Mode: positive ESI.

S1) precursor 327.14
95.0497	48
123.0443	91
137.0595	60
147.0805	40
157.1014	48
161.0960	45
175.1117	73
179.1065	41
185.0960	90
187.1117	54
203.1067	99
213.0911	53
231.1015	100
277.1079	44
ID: Small ions: 157.1014 C12H13+, 123.0443 C7H7O2+, 95.0497 C6H7O+. Observed at 2.1 min.

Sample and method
Organism or sample type: Euphorbiaceae
Acquired on: Q-Exactive Plus
Preparation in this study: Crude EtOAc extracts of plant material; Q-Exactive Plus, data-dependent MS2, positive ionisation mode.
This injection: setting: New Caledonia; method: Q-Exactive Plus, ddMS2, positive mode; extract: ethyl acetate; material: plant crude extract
Study: New Caledonian Euphorbiaceae part1
